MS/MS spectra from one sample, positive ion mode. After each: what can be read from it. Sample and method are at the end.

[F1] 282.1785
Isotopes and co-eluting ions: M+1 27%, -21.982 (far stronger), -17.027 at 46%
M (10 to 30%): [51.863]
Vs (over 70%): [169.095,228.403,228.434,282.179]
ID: Composition C12H25N3NaO3+; not identified further. A better scan would help confirm this. Some main peaks are unassigned, so the spectrum may be mixed. Observed at 688 s. Collision energy 50.

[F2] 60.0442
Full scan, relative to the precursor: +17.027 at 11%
W (up to 10%): [45.206,47.567,53.585,55.583]
M (10 to 30%): [42.034 [C2H4N+ (H2O lost)],43.018 [C2H3O+ (NH3 lost)]]
Vs (over 70%): [60.044 [precursor]]
ID: Composition C2H6NO+; not identified further. Possibly formed in the source. Observed at 686 s. Collision energy 50.

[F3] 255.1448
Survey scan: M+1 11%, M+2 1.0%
W (up to 10%): [55.054 [C4H7+],83.060 [C4H7N2+ (C7H12N2O3 lost)],93.045,95.060 [C5H7N2+ (C6H12N2O3 lost)],166.061,237.136]
S (30 to 70%): [72.081 [C4H10N+ (C7H9N3O3 lost)]]
Vs (over 70%): [110.071 [C5H8N3+ (C6H11NO3 lost)],156.077 [C6H10N3O2+ (C5H9NO lost)]]
ID: Likely valylhistidine, CC(C)C(N)C(=O)NC(Cc1cnc[nH]1)C(=O)O or a close isomer (C11H18N4O3, [M+H]+). Observed at 687 s. Collision energy 50.
Chance of each structure for C11H18N4O3 [M+H]+: valylhistidine, CC(C)C(N)C(=O)NC(Cc1cnc[nH]1)C(=O)O, p=73% | none of these, p=27%

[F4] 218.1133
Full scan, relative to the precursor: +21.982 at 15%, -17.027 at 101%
M (10 to 30%): [53.601,91.469,92.500]
S (30 to 70%): [84.080 [C5H10N+ (C3H6N2O4 lost)]]
Vs (over 70%): [84.044 [C4H6NO+ (C4H10N2O3 lost)],130.050 [C5H8NO3+ (C3H8N2O lost)]]
ID: [M+H]+ of C8H15N3O4; a weak lead is Alanyl-l-glutamine, CC(N)C(=O)NC(CCC(N)=O)C(=O)O or something close to it. Observed at 687 s. Collision energy 50.
Chance of each structure for C8H15N3O4 [M+H]+: Alanyl-l-glutamine, CC(N)C(=O)NC(CCC(N)=O)C(=O)O, p=50% | none of these, p=50%

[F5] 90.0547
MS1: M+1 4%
W (up to 10%): [45.791,61.720,72.081,76.259,90.055 [precursor]]
Vs (over 70%): [44.049 [C2H6N+ (CH2O2 lost)]]
ID: C3H8NO2+; most likely C3H7NO2 as [M+H]+. No structure assigned. Observed at 687 s. Collision energy 50.
Chance of each structure for C3H7NO2 [M+H]+: Alanine, CC(N)C(=O)O, p=26% | Sarcosine, CNCC(=O)O, p=13% | none of these, p=61%

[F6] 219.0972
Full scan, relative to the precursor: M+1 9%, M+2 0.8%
W (up to 10%): [56.049 [C3H6N+ (C5H9NO5 lost)],74.060 [C3H8NO+ (C5H7NO4 lost)],85.028,86.097,155.082,173.093,184.062]
S (30 to 70%): [102.055 [C4H8NO2+ (C4H7NO3 lost)],130.050 [C5H8NO3+ (C3H7NO2 lost)]]
Vs (over 70%): [84.044 [C4H6NO+ (C4H9NO4 lost)],148.060 [C5H10NO4+ (C3H5NO lost)]]
ID: Likely Alanine glutamate, CC(N)C(=O)NC(CCC(=O)O)C(=O)O or a close isomer (C8H14N2O5, [M+H]+). Observed at 685 s. Collision energy 50.
Chance of each structure for C8H14N2O5 [M+H]+: Alanine glutamate, CC(N)C(=O)NC(CCC(=O)O)C(=O)O, p=82% | none of these, p=18%

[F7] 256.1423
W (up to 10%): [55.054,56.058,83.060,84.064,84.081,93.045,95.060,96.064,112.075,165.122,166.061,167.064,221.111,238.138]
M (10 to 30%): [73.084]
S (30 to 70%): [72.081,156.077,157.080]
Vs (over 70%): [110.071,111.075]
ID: Fragments with one fitting formula: 110.071 C5H8N3+, 95.060 C5H7N2+, 83.060 C4H7N2+, 72.081 C4H10N+, 55.054 C4H7+. Formula: undetermined. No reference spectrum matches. The spectrum may be mixed. Observed at 688 s. Collision energy 50.

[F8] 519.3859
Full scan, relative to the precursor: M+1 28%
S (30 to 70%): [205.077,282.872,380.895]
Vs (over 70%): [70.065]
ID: Composition C24H51N6O6+; not identified further. A better scan would help confirm this. Observed at 690 s. Collision energy 50.

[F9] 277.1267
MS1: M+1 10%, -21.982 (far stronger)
M (10 to 30%): [84.081 [C5H10N+ (C6H8N3NaO3 lost)],113.947,171.968,213.089,277.126 [precursor]]
Vs (over 70%): [178.059 [C6H9N3NaO2+ (C5H9NO lost)]]
ID: Tentative composition C11H18N4NaO3+. Observed at 687 s. Collision energy 50.

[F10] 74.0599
W (up to 10%): [60.449]
S (30 to 70%): [57.033 [C3H5O+ (NH3 lost)]]
Vs (over 70%): [56.049 [C3H6N+ (H2O lost)],74.060 [precursor]]
ID: C3H8NO+; most likely C3H7NO as [M+H]+. No structure assigned. Observed at 689 s. Collision energy 50.
Chance of each structure for C3H7NO [M+H]+: Aminoacetone, CC(=O)CN, p=39% | Propanamide, CCC(N)=O, p=9% | 2-aminoprop-2-en-1-ol, C=C(N)CO, p=3% | none of these, p=49%

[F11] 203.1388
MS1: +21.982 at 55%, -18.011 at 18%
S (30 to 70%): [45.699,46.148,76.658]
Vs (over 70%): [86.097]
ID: Composition C9H19N2O3+; not identified further. A better scan would help confirm this. Some main peaks are unassigned, so the spectrum may be mixed. Observed at 688 s. Collision energy 50.

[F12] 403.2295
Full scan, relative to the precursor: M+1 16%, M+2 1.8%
W (up to 10%): [69.070,71.049 [C4H7O+],84.081,88.076,98.060 [C5H8NO+],115.087,138.128,140.082,157.108 [C6H13N4O+],183.149 [C10H19N2O+],210.160,211.144,242.197 [C11H24N5O+ (C5H7NO5 lost)],270.193,271.177,288.204,386.204]
M (10 to 30%): [60.056,86.096 [C5H12N+],112.087 [C5H10N3+],225.171 [C11H21N4O+ (C5H10N2O5 lost)],403.231 [precursor]]
Vs (over 70%): [70.065 [C4H8N+]]
ID: [M+H]+ of C16H30N6O6; a weak lead is Arg-Ile-Asp, CCC(C)C(NC(=O)C(N)CCCN=C(N)N)C(=O)NC(CC(=O)O)C(=O)O or something close to it. Observed at 689 s. Collision energy 50.
Chance of each structure for C16H30N6O6 [M+H]+: Arg-Ile-Asp, CCC(C)C(NC(=O)C(N)CCCN=C(N)N)C(=O)NC(CC(=O)O)C(=O)O, p=27% | Arg-Leu-Asp, CC(C)CC(NC(=O)C(N)CCCN=C(N)N)C(=O)NC(CC(=O)O)C(=O)O, p=6% | none of these, p=67%

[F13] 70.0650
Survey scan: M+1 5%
W (up to 10%): [41.038 [C3H5+ (CH3N lost)],43.054 [C3H7+ (HCN lost)],68.049]
Vs (over 70%): [70.065 [precursor]]
ID: Composition C4H8N+; not identified further. Possibly formed in the source. Observed at 688 s. Collision energy 50.

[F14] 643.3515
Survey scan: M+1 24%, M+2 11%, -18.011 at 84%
M (10 to 30%): [68.050 [C4H6N+],84.081 [C5H10N+],86.019,92.032,101.071 [C4H9N2O+],116.070 [C5H10NO2+],143.081 [C6H11N2O2+],143.118 [C7H15N2O+],171.076 [C7H11N2O3+],175.119 [C6H15N4O2+],342.022,588.627]
S (30 to 70%): [84.044 [C4H6NO+],86.097 [C5H12N+],456.221]
Vs (over 70%): [70.065 [C4H8N+],86.060 [C4H8NO+],643.350 [precursor]]
ID: C26H47N10O9+; most likely C26H46N10O9 as [M+H]+. No structure assigned. Observed at 691 s. Collision energy 50.

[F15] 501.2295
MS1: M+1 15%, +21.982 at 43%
W (up to 10%): [373.174]
S (30 to 70%): [86.060 [C4H8NO+],203.103]
Vs (over 70%): [70.065 [C4H8N+]]
ID: C20H33N6O9+; most likely C20H32N6O9 as [M+H]+. No structure assigned. Observed at 686 s. Collision energy 50.

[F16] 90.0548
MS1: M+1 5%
W (up to 10%): [43.908,72.080,76.901,90.055 [precursor]]
Vs (over 70%): [44.049 [C2H6N+ (CH2O2 lost)]]
ID: [M+H]+ of C3H7NO2; a weak lead is Sarcosine, CNCC(=O)O or something close to it. Observed at 692 s. Collision energy 50.
Chance of each structure for C3H7NO2 [M+H]+: Sarcosine, CNCC(=O)O, p=18% | none of these, p=82%

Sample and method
Organism or sample type: Escherichia coli
MS platform: Thermo Orbitrap Exploris 240
Time: 0 h
Material: culture supernatant
Dose: 4x MIC
Strain: clinical isolate
Project: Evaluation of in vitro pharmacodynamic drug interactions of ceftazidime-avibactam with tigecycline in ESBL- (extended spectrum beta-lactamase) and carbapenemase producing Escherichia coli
